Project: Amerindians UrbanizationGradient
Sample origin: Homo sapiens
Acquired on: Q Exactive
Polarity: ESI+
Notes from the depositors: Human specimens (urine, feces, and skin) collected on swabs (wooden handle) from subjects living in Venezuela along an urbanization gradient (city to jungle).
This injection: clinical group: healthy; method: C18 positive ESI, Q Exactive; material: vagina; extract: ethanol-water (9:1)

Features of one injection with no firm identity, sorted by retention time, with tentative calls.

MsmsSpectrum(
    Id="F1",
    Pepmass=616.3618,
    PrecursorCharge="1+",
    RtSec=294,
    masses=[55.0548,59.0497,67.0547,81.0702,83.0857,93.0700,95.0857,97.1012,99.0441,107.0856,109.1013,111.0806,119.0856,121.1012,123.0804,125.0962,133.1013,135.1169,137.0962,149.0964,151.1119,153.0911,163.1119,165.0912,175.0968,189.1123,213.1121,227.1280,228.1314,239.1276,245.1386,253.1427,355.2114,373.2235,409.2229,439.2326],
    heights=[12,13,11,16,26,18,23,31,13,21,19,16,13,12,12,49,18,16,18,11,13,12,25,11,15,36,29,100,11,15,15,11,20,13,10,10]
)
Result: Small ions: 149.0964 C10H13O+, 135.1169 C10H15+, 119.0856 C9H11+, 109.1013 C8H13+, 107.0856 C8H11+, 97.1012 C7H13+, 95.0857 C7H11+, 93.0700 C7H9+, 83.0857 C6H11+, 81.0702 C6H9+, 67.0547 C5H7+, 59.0497 C3H7O+, 55.0548 C4H7+. Candidate ion formulas, none certain: C31H55NO9P+ (100% of fragment height); C38H50NO6+ (100% of fragment height). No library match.

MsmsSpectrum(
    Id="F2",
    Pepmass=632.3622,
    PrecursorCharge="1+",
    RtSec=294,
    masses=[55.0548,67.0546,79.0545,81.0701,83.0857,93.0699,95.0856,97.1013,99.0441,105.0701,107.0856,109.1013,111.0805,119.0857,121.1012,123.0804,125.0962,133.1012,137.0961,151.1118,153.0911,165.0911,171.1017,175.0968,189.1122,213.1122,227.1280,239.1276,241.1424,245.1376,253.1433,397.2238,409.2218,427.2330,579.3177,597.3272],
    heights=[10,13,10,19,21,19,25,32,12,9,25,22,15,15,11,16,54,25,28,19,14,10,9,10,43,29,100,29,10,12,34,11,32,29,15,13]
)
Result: Precursor loses H2O + NH3 to 597.3272. Small ions: 119.0857 C9H11+, 109.1013 C8H13+, 107.0856 C8H11+, 105.0701 C8H9+, 97.1013 C7H13+, 95.0856 C7H11+, 93.0699 C7H9+, 83.0857 C6H11+, 81.0701 C6H9+, 79.0545 C6H7+, 67.0546 C5H7+, 55.0548 C4H7+. Candidate ion formulas, none certain: C31H54NO12+ (100% of fragment height). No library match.

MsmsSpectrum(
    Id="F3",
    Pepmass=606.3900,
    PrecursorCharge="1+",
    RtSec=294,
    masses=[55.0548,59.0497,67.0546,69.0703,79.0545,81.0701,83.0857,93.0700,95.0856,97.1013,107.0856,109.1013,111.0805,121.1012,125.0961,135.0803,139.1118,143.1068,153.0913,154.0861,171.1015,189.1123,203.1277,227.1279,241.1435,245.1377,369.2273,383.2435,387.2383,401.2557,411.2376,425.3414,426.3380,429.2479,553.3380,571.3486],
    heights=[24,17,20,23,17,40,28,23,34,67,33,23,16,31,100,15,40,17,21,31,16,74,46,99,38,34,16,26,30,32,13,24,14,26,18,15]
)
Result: Small ions: 109.1013 C8H13+, 107.0856 C8H11+, 97.1013 C7H13+, 95.0856 C7H11+, 93.0700 C7H9+, 83.0857 C6H11+, 81.0701 C6H9+, 79.0545 C6H7+, 69.0703 C5H9+, 67.0546 C5H7+, 59.0497 C3H7O+, 55.0548 C4H7+. Candidate ion formulas, none certain: C36H52N3O5+ (92% of fragment height). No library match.

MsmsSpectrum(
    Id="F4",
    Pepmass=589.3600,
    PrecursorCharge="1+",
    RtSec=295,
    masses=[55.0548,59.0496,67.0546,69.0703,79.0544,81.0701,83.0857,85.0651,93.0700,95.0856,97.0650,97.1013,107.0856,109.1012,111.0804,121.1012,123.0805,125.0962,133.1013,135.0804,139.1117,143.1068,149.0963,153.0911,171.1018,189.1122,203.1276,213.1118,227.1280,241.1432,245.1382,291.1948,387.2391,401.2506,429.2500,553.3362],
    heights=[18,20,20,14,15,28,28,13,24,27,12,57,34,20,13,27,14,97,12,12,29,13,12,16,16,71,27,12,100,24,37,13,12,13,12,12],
    label=["C4H7+","C3H7O+","C5H7+","C5H9+","C6H7+","C6H9+","C6H11+","C5H9O+","C7H9+","C7H11+","C6H9O+","C7H13+","C8H11+","C8H13+","C7H11O+","","","","","C9H11O+","C9H15O+","C8H15O2+","C10H13O+","C9H13O2+","C9H15O3+","C9H17O4+","C10H19O4+","C11H17O4+","C12H19O4+","C13H21O4+","C12H21O5+","C18H27O3+","C20H35O7+","","C22H37O8+","C30H49O9+ loss of 2 H2O"]
)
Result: Tentative composition C30H53O11+.

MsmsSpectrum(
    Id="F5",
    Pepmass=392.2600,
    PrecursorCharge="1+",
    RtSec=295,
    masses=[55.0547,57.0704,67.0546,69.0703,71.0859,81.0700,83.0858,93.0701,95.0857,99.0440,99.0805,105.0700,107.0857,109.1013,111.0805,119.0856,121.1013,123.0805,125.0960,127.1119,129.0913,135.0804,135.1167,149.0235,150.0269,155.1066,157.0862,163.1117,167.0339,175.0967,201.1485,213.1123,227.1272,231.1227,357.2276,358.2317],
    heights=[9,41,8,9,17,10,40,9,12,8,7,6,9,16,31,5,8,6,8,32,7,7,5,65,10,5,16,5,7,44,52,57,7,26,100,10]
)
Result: Small ions: 157.0862 C8H13O3+, 135.1167 C10H15+, 129.0913 C7H13O2+, 109.1013 C8H13+, 107.0857 C8H11+, 105.0700 C8H9+, 95.0857 C7H11+, 93.0701 C7H9+, 83.0858 C6H11+, 81.0700 C6H9+, 71.0859 C5H11+, 69.0703 C5H9+, 67.0546 C5H7+, 57.0704 C4H9+, 55.0547 C4H7+. No confident formula. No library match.

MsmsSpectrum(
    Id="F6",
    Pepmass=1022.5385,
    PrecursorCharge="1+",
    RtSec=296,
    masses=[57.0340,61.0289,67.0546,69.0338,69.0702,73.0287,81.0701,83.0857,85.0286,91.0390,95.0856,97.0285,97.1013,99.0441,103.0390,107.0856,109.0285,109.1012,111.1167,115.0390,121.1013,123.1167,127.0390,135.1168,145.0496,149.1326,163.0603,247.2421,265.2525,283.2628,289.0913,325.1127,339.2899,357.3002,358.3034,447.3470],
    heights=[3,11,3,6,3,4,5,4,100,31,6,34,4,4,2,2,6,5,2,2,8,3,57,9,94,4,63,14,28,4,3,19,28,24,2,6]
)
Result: Small ions: 135.1168 C10H15+, 109.1012 C8H13+, 95.0856 C7H11+, 91.0390 C3H7O3+, 85.0286 C4H5O2+, 81.0701 C6H9+, 69.0338 C4H5O+, 61.0289 C2H5O2+. No confident formula. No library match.

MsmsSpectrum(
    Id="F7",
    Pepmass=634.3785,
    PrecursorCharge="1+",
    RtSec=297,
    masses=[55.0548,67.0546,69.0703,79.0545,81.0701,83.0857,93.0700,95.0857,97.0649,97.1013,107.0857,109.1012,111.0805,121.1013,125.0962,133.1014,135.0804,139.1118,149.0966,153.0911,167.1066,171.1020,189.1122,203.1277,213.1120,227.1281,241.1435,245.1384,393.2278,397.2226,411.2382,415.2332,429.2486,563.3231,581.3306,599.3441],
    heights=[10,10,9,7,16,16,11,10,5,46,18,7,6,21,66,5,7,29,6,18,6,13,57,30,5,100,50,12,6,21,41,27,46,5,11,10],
    label=["C4H7+","C5H7+","C5H9+","C6H7+","C6H9+","C6H11+","C7H9+","C7H11+","C6H9O+","C7H13+","C8H11+","C8H13+","C7H11O+","","","","C9H11O+","C9H15O+","C10H13O+","C9H13O2+","C10H15O2+","C9H15O3+","C9H17O4+","C10H19O4+","C11H17O4+","C12H19O4+","C13H21O4+","C12H21O5+","","C21H33O7+","C22H35O7+","C21H35O8+","C22H37O8+","C31H47O9+ loss of H9NO3","C31H49O10+ loss of 2 H2O + NH3","C31H51O11+ loss of H2O + NH3"]
)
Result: Tentative composition C31H56NO12+.

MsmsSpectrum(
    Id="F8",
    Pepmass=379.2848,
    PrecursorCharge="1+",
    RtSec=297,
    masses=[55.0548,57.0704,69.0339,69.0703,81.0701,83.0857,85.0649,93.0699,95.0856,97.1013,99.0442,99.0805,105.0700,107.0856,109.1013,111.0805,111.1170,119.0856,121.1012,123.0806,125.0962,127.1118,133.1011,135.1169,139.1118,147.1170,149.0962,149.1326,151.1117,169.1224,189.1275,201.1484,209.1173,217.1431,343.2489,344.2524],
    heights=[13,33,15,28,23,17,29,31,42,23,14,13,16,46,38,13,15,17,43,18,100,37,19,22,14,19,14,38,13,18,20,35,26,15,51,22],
    label=["C4H7+","C4H9+","C4H5O+","C5H9+","C6H9+","C6H11+","C5H9O+","C7H9+","C7H11+","C7H13+","C5H7O2+","C6H11O+","C8H9+","C8H11+","C8H13+","C7H11O+","C8H15+","C9H11+","","","","C8H15O+","","C10H15+","C9H15O+","C11H15+","C10H13O+","C11H17+","C10H15O+","C10H17O2+","C13H17O+","C11H21O3+","C12H17O3+","C11H21O4+","",""]
)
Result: Tentative composition C23H39O4+. This scan alone may not settle the call. Confidence 0.76.

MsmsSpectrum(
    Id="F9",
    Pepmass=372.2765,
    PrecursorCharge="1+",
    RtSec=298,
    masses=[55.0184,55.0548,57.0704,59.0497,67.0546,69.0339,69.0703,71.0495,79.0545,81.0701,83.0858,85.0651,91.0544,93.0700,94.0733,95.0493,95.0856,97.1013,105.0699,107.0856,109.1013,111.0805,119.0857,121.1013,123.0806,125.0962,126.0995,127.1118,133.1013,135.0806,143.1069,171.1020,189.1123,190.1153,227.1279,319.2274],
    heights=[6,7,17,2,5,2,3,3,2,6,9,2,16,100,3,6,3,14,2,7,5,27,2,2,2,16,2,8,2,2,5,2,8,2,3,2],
    label=["C3H3O+","C4H7+","C4H9+","","C5H7+","","","","","C6H9+","C6H11+","","C7H7+","C7H9+","","C6H7O+","","C7H13+","","C8H11+","C8H13+","C7H11O+","","","","","","C8H15O+","","","C8H15O2+","","C9H17O4+","","",""]
)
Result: Ion C20H38NO5+, likely [M+NH4]+ of C20H34O5; structure open. Confidence 0.86.

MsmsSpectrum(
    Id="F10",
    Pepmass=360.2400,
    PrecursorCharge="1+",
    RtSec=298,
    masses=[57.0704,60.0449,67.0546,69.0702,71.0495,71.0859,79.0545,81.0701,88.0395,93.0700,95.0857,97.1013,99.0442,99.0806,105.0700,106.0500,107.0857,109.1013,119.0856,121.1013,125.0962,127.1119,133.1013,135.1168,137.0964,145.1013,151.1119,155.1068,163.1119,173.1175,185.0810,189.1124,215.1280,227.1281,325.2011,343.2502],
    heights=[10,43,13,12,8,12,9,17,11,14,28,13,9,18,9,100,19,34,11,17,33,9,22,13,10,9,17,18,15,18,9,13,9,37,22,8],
    label=["C4H9+","C2H6NO+","C5H7+","C5H9+","C4H7O+","C5H11+","C6H7+","C6H9+","C3H6NO2+","C7H9+","C7H11+","C7H13+","C5H7O2+","C6H11O+","C8H9+","C3H8NO3+","C8H11+","C8H13+","C9H11+","","","C8H15O+","","C10H15+","C9H13O+","C11H13+","C10H15O+","C9H15O2+","C11H15O+","C9H17O3+","C9H13O4+","C9H17O4+","C11H19O4+","C12H19O4+","C18H29O5+ loss of H2O + NH3",""]
)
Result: Ion C18H34NO6+, likely [M+H]+ of C18H33NO6; structure open. Confidence 0.88.
Candidates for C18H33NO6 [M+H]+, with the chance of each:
- O=C(O)CCCCCCCCCCCCCC(=O)NC(CO)C(=O)O (in silico) 0.13
- other 0.87

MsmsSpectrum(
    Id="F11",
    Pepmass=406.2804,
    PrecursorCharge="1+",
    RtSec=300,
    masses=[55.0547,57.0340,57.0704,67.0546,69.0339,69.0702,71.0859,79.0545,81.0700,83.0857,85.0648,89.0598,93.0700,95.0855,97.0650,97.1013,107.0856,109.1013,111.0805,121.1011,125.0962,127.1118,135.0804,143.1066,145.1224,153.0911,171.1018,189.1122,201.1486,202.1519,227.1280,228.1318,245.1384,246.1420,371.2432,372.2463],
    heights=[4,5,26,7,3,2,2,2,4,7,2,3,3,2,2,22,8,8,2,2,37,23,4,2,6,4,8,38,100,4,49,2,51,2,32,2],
    label=["C4H7+","C3H5O+","C4H9+","C5H7+","","","","","","C6H11+","","","","","","C7H13+","C8H11+","C8H13+","","","","C8H15O+","C9H11O+","","C8H17O2+","","C9H15O3+","C9H17O4+","C11H21O3+","","","","C12H21O5+","","C20H35O6+ loss of H2O + NH3",""]
)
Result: Tentative composition C20H40NO7+.

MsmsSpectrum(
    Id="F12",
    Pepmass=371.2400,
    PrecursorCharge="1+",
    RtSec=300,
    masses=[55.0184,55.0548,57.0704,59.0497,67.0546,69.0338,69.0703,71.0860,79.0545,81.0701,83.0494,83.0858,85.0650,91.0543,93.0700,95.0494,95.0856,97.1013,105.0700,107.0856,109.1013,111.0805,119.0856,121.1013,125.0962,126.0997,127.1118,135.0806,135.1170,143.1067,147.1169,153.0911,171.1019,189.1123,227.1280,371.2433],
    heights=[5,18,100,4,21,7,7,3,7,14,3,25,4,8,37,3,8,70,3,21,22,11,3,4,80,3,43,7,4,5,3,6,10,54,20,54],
    label=["C3H3O+","C4H7+","C4H9+","C3H7O+","C5H7+","C4H5O+","C5H9+","","C6H7+","C6H9+","","C6H11+","C5H9O+","C7H7+","C7H9+","","C7H11+","C7H13+","","C8H11+","C8H13+","C7H11O+","","","","","C8H15O+","C9H11O+","","C8H15O2+","","C9H13O2+","C9H15O3+","C9H17O4+","C12H19O4+","precursor"]
)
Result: Tentative composition C20H35O6+. Confidence 0.88.

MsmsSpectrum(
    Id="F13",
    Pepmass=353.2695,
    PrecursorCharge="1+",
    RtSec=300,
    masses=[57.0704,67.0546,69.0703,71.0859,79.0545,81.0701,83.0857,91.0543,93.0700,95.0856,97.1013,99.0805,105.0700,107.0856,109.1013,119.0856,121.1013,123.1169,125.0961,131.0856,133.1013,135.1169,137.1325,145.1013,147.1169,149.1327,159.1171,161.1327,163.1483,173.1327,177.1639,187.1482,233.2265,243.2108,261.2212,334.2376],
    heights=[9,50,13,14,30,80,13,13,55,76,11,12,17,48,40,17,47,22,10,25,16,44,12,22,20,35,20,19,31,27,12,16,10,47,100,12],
    label=["C4H9+","C5H7+","C5H9+","C5H11+","C6H7+","C6H9+","C6H11+","C7H7+","C7H9+","C7H11+","C7H13+","C6H11O+","C8H9+","C8H11+","C8H13+","C9H11+","","C9H15+","","C10H11+","","C10H15+","C10H17+","C11H13+","C11H15+","C11H17+","C12H15+","C12H17+","C12H19+","C13H17+","C13H21+","C14H19+","C17H29+","C18H27+","C18H29O+ loss of C3H8O3",""]
)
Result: Tentatively the lipid MG 18:3 (C21H36O4, [M+H]+). Confidence 0.57.

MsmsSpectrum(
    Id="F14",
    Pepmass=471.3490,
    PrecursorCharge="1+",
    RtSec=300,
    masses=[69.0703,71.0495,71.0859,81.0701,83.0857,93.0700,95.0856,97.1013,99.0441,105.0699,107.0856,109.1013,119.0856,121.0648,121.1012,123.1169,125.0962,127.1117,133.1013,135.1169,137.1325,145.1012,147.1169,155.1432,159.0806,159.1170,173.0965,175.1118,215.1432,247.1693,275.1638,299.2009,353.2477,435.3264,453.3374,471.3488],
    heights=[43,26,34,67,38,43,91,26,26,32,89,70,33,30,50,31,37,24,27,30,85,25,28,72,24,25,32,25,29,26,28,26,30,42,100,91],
    label=["C5H9+","C4H7O+","C5H11+","C6H9+","C6H11+","C7H9+","C7H11+","C7H13+","C5H7O2+","C8H9+","C8H11+","C8H13+","C9H11+","C8H9O+","","C9H15+","","C8H15O+","","C10H15+","C10H17+","C11H13+","C11H15+","C10H19O+","C11H11O+","C12H15+","C12H13O+","C12H15O+","C15H19O+","C16H23O2+","C17H23O3+","C20H27O2+","C24H33O2+","C30H43O2+ loss of 2 H2O","C30H45O3+ loss of H2O","precursor"]
)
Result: Ion C30H47O4+, likely [M+H]+ of C30H46O4; structure open. Confidence 0.82.
Candidates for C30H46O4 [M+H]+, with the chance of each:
- CC(C)C(=O)CCC(C)C1CCC2(C)C3=C(C(=O)CC12C)C1(C)CCC(O)C(C)(C)C1CC3=O 0.11
- 11-Keto-beta-boswellic acid, CC1CCC2(C)CCC3(C)C(=CC(=O)C4C5(C)CCC(O)C(C)(C(=O)O)C5CCC43C)C2C1C 0.04
- other 0.85

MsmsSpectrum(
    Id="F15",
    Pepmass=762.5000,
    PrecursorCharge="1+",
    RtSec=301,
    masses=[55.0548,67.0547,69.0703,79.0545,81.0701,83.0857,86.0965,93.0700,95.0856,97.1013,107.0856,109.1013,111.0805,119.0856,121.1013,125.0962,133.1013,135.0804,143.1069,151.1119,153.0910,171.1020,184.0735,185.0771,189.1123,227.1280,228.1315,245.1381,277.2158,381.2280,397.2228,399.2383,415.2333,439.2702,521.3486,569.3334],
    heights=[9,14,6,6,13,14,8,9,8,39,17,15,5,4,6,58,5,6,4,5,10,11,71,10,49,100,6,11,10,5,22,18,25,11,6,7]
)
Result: Small ions: 171.1020 C9H15O3+, 109.1013 C8H13+, 107.0856 C8H11+, 97.1013 C7H13+, 95.0856 C7H11+, 93.0700 C7H9+, 86.0965 C5H12N+, 83.0857 C6H11+, 81.0701 C6H9+, 79.0545 C6H7+, 69.0703 C5H9+, 67.0547 C5H7+, 55.0548 C4H7+. No confident formula. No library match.

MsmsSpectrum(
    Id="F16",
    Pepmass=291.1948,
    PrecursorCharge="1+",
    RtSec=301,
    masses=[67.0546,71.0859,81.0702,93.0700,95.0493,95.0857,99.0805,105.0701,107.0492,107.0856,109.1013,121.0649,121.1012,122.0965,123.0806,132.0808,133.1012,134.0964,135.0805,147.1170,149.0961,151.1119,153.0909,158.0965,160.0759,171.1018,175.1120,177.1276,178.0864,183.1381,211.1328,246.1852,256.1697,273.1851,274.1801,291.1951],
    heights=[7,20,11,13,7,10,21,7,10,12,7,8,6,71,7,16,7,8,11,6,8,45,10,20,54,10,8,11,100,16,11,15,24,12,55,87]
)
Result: Ion formula C18H27O3+; adduct and structure open. This scan alone may not settle the call. Some main peaks are unassigned, so the spectrum may be mixed.
